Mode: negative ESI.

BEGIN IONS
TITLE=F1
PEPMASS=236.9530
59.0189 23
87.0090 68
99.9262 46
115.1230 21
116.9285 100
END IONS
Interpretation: Reads as inorganic or metal-containing ion. This scan alone may not settle the call. The spectrum may be mixed. Observed at 10.4 min. Collision energy 77.

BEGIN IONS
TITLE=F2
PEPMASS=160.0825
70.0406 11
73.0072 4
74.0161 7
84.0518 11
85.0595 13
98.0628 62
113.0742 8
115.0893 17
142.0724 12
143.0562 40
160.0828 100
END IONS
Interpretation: Mass differences fit NH3 to 143.0562, H2O to 142.0724. Observed at 10.4 min. Collision energy 77.

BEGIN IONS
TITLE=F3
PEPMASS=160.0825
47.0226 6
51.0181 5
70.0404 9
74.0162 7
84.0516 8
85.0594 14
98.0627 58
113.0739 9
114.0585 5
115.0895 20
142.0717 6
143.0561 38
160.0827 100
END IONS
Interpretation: Mass differences fit NH3 to 143.0561, H2O to 142.0717. Observed at 10.5 min. Collision energy 77.

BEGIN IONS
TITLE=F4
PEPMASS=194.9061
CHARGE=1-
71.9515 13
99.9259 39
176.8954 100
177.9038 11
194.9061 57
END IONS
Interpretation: Reads as inorganic or metal-containing ion. This scan alone may not settle the call. Observed at 10.5 min. Collision energy 77.

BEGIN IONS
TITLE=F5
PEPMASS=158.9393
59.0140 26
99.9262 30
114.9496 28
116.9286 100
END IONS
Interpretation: Reads as inorganic or metal-containing ion. Observed at 10.5 min. Collision energy 77.

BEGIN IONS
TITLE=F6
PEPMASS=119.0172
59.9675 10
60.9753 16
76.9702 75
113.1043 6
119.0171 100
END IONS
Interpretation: Best ion formula, uncertain: C4H7O2S-. Observed at 10.4 min. Collision energy 77.
Fragment ions: m/z 60.9753 CHOS- loss of C3H6O; m/z 76.9702 CHO2S- loss of C3H6; m/z 119.0171 C4H7O2S- (precursor)

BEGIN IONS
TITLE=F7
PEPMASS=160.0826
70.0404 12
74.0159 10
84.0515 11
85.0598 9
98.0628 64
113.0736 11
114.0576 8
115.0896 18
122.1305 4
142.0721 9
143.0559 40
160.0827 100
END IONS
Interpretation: Mass differences fit NH3 to 143.0559, H2O to 142.0721. Observed at 10.4 min. Collision energy 77.

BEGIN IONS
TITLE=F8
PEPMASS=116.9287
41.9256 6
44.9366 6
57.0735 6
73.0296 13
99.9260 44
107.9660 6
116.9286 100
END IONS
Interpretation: Reads as inorganic or metal-containing ion. The spectrum may be mixed. Observed at 10.5 min. Collision energy 77.

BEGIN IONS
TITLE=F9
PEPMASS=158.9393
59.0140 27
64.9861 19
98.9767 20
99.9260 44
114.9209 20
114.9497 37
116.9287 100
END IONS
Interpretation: Reads as inorganic or metal-containing ion. The spectrum may be mixed. Observed at 10.4 min. Collision energy 77.

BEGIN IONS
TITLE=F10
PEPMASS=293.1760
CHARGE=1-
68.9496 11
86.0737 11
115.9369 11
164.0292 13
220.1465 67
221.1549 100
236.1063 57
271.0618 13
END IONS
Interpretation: Candidate ion formulas, none certain: C17H25O4- (68% of fragment height). Observed at 10.4 min. Collision energy 77.

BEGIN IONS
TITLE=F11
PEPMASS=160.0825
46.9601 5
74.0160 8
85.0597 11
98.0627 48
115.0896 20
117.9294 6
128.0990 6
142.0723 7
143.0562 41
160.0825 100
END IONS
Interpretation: Mass differences fit NH3 to 143.0562, H2O to 142.0723. Observed at 10.6 min. Collision energy 77.

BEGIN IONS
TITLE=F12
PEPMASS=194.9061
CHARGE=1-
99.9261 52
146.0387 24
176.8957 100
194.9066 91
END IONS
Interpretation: Reads as inorganic or metal-containing ion. This scan alone may not settle the call. Observed at 10.5 min. Collision energy 77.

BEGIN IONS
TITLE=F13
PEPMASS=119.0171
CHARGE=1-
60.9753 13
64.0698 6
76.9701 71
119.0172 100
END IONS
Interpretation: Ion C4H7O2S-, likely [M-H]- of C4H8O2S; structure open. The spectrum may be mixed. Observed at 10.5 min. Collision energy 77.
Fragment ions: m/z 60.9753 CHOS- loss of C3H6O; m/z 76.9701 CHO2S- loss of C3H6; m/z 119.0172 C4H7O2S- (precursor)
Chance of each structure for C4H8O2S [M-H]-: 12% Allyl methyl sulfone, C=CCS(C)(=O)=O; 88% not listed

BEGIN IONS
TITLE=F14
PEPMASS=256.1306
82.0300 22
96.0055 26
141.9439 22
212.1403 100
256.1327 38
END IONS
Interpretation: Best ion formula, uncertain: C11H18N3O4-. Observed at 10.4 min. Collision energy 77.
Fragment ions: m/z 82.0300 C4H4NO-; m/z 212.1403 C10H18N3O2- loss of CO2; m/z 256.1327 C11H18N3O4- (precursor)
Chance of each structure for C11H19N3O4 [M-H]-: 37% PyroGlu-Lys, NCCCCC(NC(=O)C1CCC(=O)N1)C(=O)O; 63% not listed

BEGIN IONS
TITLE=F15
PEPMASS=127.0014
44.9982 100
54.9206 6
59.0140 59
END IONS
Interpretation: Likely salt cluster ion: C3H4O4Na-. This scan alone may not settle the call. Observed at 10.5 min. Collision energy 77.

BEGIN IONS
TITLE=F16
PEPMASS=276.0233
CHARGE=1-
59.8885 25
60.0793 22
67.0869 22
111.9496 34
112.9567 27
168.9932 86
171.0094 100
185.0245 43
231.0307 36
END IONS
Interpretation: Candidate ion formulas, none certain: C14H8ClFNO2- (45% of fragment height). Observed at 10.5 min. Collision energy 77.

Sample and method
Acquired on: Thermo Orbitrap Exploris 240
Run type: pooled QC
This injection: material: Bacterial cells
Dataset: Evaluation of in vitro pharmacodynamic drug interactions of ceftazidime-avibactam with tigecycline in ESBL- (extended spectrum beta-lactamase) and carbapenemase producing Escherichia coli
